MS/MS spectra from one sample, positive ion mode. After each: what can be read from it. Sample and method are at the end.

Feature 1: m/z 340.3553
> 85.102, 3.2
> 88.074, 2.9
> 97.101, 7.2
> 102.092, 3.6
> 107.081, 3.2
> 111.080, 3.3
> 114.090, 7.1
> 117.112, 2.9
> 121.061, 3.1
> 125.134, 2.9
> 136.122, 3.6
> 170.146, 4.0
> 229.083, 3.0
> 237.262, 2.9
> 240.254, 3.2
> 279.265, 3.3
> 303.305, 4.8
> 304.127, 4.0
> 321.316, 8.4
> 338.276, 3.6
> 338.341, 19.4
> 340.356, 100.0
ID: Fragments with one fitting formula: 117.112 C4H13N4+, 97.101 C7H13+. No formula scored well. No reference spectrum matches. RT = 468 s

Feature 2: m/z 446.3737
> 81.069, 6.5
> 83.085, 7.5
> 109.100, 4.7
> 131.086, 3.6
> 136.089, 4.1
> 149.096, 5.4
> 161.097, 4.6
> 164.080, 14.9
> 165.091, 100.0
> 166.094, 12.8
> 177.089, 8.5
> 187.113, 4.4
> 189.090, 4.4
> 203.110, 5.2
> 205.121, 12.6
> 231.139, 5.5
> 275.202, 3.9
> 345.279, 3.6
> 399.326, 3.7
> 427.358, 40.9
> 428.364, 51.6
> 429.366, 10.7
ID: Tentative composition C29H49O3+. What was isolated is the M+1 isotope of that ion. (p = 0.58). RT = 420 s

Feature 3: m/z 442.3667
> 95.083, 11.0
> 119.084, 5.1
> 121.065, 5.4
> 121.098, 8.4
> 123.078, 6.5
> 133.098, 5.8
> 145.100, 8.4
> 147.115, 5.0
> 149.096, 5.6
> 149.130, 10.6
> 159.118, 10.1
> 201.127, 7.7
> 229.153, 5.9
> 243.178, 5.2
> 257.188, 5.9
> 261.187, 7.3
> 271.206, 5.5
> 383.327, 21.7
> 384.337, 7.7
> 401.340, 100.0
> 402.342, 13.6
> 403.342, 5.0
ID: Tentative composition C29H48NO2+. (p = 0.79). RT = 447 s.
Peak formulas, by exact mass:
95.083 C7H11+
119.084 C9H11+
121.065 C8H9O+
145.100 C11H13+
147.115 C11H15+
149.096 C10H13O+
149.130 C11H17+
201.127 C14H17O+
257.188 C18H25O+
271.206 C19H27O+
383.327 C27H43O+
401.340 C27H45O2+

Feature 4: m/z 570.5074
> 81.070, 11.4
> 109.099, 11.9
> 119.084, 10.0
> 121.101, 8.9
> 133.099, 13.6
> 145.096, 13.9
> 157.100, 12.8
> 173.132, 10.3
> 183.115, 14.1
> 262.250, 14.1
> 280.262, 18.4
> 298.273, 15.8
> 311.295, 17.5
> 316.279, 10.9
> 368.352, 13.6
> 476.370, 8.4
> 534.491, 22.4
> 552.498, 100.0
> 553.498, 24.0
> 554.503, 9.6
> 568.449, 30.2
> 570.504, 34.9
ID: Tentative composition C34H68NO5+. (p = 0.84). RT = 460 s.
Peak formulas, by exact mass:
81.070 C6H9+
109.099 C8H13+
119.084 C9H11+
121.101 C9H13+
133.099 C10H13+
157.100 C12H13+
173.132 C13H17+
183.115 C14H15+
262.250 C18H32N+
280.262 C18H34NO+
298.273 C18H36NO2+
311.295 C20H39O2+
368.352 C23H46NO2+
552.498 C34H66NO4+
570.504 precursor

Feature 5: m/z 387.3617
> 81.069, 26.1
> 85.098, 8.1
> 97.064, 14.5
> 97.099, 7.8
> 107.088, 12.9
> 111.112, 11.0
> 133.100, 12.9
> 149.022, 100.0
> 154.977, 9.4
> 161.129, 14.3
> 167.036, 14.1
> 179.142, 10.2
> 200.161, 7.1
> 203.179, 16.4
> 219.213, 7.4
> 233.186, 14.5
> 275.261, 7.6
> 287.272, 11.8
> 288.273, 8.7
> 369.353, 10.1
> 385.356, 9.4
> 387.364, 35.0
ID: Tentative composition C27H47O+. Some main peaks are unassigned, so the spectrum may be mixed. RT = 440 s

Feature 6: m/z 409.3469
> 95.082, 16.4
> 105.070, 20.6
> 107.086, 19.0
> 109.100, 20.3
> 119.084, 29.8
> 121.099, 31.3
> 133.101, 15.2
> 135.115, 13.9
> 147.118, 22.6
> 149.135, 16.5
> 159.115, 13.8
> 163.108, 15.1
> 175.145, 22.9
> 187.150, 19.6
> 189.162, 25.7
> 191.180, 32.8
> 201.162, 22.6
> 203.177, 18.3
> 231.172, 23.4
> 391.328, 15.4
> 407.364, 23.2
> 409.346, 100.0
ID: Tentative composition C29H45O+. RT = 422 s

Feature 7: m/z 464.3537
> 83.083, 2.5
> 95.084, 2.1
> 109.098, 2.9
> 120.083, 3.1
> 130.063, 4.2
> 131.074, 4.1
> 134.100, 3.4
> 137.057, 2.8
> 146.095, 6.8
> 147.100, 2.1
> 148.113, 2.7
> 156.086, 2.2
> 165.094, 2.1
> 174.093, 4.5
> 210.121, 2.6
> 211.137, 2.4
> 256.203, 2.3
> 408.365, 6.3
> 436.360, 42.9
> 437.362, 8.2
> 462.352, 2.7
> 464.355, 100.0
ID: Ranked ion formulas (unconfirmed): C28H50NO2S+ (score 0.11, explains 61%). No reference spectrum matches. RT = 419 s

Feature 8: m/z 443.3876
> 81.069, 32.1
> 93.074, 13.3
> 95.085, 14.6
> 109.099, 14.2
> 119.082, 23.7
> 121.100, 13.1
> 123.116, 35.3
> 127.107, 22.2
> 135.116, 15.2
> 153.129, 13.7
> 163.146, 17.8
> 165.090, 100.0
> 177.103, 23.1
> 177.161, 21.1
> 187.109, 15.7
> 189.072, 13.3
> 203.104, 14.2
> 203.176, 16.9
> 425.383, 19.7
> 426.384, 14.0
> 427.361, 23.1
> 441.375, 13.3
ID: Tentative composition C30H51O2+. (p = 0.84). RT = 427 s.
Peak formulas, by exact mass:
81.069 C6H9+
95.085 C7H11+
109.099 C8H13+
121.100 C9H13+
123.116 C9H15+
135.116 C10H15+
163.146 C12H19+
165.090 C10H13O2+
187.109 C13H15O+
203.104 C13H15O2+

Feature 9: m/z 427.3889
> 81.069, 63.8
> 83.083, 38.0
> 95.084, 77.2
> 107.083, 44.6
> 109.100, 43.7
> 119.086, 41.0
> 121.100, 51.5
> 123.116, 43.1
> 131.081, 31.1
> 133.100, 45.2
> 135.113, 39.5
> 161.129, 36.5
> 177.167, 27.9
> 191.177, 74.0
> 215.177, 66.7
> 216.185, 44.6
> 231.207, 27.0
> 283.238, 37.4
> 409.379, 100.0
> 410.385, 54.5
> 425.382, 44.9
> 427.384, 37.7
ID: Tentative composition C30H51O+. (p = 0.84). RT = 473 s.
Peak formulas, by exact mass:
81.069 C6H9+
95.084 C7H11+
109.100 C8H13+
119.086 C9H11+
121.100 C9H13+
123.116 C9H15+
133.100 C10H13+
191.177 C14H23+
215.177 C16H23+
231.207 C17H27+
283.238 C21H31+
409.379 C30H49+

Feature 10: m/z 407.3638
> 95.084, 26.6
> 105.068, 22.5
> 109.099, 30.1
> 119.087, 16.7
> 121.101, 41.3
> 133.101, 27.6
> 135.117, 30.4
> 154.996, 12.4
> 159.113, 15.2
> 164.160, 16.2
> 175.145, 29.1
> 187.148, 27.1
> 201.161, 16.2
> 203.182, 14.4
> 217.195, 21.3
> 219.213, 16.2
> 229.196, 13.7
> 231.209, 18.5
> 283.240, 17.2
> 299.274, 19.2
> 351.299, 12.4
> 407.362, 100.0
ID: Tentative composition C30H47+. RT = 461 s

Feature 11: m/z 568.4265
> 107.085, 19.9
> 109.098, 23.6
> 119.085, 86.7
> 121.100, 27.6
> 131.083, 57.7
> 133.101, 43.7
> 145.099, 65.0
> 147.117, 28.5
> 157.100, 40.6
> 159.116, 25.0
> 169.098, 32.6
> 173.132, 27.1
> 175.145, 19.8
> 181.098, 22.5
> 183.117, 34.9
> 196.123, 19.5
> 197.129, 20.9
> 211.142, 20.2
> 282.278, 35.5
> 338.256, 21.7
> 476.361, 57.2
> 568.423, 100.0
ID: Fragments with one fitting formula: 173.132 C13H17+, 159.116 C12H15+, 157.100 C12H13+, 133.101 C10H13+, 121.100 C9H13+, 119.085 C9H11+, 107.085 C8H11+. No formula scored well. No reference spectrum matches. RT = 454 s

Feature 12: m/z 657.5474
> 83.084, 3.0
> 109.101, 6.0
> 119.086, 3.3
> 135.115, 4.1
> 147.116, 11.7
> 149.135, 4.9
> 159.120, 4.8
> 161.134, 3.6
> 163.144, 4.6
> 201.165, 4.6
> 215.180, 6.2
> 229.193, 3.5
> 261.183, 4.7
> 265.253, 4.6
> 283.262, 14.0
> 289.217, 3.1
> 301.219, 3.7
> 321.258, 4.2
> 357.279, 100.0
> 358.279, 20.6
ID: Likely formula C42H72O5 ([M+H]+, ion C42H73O5+). Class: Steroids and steroid derivatives. (p = 0.80). RT = 453 s.
Peak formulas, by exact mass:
109.101 C8H13+
135.115 C10H15+
147.116 C11H15+
215.180 C16H23+
261.183 C17H25O2+
265.253 C18H33O+
283.262 C18H35O2+
357.279 C24H37O2+
Structure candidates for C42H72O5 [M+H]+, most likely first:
0.30 CCCCCCCCC=CCCCCCCCC(=O)OC1CCC2(C)C(CCC3C2CC(O)C2(C)C(C(C)CCC(=O)O)CCC32)C1
0.07 CCCCCCCCC=CCCCCCCCC(=O)OC1CCC2(C)C(C1)CC(O)C1C2CCC2(C)C(C(C)CCC(=O)O)CCC12 (in silico)
0.63 not listed

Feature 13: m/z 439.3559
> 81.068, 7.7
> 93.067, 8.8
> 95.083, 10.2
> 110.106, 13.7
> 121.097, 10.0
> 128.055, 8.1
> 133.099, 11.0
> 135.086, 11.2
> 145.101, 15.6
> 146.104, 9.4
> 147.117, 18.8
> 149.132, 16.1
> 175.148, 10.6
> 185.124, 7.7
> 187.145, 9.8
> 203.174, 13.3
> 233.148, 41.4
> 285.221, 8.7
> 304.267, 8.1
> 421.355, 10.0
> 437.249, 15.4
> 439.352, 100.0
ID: Tentative composition C30H47O2+. RT = 431 s

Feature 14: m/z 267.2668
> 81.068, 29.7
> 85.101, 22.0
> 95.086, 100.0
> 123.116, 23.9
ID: Likely formula C18H34O ([M+H]+, ion C18H35O+). (p = 0.73). RT = 439 s.
Peak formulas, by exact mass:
81.068 C6H9+
85.101 C6H13+
95.086 C7H11+
123.116 C9H15+

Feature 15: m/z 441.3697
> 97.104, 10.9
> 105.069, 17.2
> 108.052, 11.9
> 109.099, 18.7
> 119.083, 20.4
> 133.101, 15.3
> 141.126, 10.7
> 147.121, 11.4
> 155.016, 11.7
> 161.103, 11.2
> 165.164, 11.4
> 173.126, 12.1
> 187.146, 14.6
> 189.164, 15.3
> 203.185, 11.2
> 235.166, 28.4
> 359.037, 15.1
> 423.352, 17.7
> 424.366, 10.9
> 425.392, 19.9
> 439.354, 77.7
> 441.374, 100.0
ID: Ranked ion formulas (unconfirmed): C30H49O2+ (score 0.52, explains 51%). Assuming C30H49O2+: fragment formulas: 235.166 C15H23O2+, 187.146 C14H19+, 165.164 C12H21+, 141.126 C9H17O+, 133.101 C10H13+, 119.083 C9H11+, 109.099 C8H13+, 105.069 C8H9+. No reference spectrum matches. RT = 423 s

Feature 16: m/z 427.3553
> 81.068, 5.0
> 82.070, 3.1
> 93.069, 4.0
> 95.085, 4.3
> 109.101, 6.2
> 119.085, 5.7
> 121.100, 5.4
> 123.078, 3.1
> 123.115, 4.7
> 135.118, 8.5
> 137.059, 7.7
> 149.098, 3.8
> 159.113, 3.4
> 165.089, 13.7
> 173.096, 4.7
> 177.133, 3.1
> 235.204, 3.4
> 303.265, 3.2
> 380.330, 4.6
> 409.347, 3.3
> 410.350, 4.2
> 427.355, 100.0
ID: Likely formula C29H46O2 ([M+H]+, ion C29H47O2+). (p = 0.70). RT = 465 s.
Peak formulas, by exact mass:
81.068 C6H9+
93.069 C7H9+
95.085 C7H11+
109.101 C8H13+
119.085 C9H11+
121.100 C9H13+
123.078 C8H11O+
123.115 C9H15+
137.059 C8H9O2+
165.089 C10H13O2+
173.096 C12H13O+
235.204 C16H27O+
303.265 C21H35O+
427.355 precursor
Structure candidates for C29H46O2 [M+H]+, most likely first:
0.18 Stigmast-4-ene-3,6-dione, CCC(CCC(C)C1CCC2C3CC(=O)C4=CC(=O)CCC4(C)C3CCC12C)C(C)C
0.05 Stigmast-5-ene-3,7-dione, CCC(CCC(C)C1CCC2C3C(=O)C=C4CC(=O)CCC4(C)C3CCC12C)C(C)C
0.05 CC(=O)C1CC2(C)C(=CC1=O)CCC1C2CCC2(C)C(C(C)CCCC(C)C)CCC12
0.04 CCC(CCC(C)C1CCC2(C)C1CCC1C2CC(=O)C2=CC(=O)CCC21C)C(C)C
0.68 not listed

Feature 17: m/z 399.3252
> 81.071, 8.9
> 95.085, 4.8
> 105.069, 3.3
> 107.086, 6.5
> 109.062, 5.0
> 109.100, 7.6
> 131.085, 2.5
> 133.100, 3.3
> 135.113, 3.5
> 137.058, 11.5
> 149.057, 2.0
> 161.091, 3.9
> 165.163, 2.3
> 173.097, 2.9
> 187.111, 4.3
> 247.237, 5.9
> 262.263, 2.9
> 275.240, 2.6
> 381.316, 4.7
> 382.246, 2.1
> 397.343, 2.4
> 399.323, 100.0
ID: Ion formula C27H43O2+; adduct and structure open. RT = 436 s

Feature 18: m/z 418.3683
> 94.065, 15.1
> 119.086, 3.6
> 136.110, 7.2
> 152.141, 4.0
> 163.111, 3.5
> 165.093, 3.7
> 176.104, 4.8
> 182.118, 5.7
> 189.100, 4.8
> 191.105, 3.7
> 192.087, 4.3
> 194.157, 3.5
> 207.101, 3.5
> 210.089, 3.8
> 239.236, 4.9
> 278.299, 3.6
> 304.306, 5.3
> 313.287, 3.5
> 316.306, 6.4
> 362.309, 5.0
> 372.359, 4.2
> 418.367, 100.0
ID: Tentative composition C27H48NO2+. A better scan would help confirm this. RT = 484 s

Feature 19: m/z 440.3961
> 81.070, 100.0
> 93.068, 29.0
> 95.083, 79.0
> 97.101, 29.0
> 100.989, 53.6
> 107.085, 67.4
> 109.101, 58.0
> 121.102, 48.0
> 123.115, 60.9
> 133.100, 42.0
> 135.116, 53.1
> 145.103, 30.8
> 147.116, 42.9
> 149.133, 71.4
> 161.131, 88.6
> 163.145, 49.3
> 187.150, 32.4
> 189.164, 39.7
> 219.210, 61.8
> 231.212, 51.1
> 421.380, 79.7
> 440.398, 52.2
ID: Fragments with one fitting formula: 147.116 C11H15+, 135.116 C10H15+, 109.101 C8H13+, 107.085 C8H11+, 97.101 C7H13+, 81.070 C6H9+. No formula scored well. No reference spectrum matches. RT = 492 s

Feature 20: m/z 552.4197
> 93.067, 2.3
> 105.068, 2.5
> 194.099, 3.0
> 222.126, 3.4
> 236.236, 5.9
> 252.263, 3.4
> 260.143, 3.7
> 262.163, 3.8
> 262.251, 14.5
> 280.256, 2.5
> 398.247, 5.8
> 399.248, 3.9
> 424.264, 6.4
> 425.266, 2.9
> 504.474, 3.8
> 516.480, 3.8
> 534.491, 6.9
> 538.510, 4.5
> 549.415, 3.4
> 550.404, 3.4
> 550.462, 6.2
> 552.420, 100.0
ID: No formula scored well. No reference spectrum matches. RT = 488 s

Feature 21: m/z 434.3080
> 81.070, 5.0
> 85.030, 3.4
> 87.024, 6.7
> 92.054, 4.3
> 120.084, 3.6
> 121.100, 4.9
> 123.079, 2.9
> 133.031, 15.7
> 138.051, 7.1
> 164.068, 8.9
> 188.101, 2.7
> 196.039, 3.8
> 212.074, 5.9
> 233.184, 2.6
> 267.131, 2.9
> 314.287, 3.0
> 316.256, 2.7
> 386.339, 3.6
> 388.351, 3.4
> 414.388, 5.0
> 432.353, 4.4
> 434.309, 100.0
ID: Fragments with one fitting formula: 81.070 C6H9+. No formula scored well. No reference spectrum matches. RT = 431 s

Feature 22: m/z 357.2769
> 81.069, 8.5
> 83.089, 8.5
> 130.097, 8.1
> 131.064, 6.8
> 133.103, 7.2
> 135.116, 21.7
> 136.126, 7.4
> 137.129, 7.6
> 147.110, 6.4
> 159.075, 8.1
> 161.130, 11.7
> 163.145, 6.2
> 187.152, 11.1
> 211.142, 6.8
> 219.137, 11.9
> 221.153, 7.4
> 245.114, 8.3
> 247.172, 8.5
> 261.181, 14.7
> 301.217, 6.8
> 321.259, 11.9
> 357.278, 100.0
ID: Tentative composition C24H37O2+. RT = 488 s

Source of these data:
Species: Homo sapiens
Instrument: maXis
Method: maXis QTOF LC-MS
Study: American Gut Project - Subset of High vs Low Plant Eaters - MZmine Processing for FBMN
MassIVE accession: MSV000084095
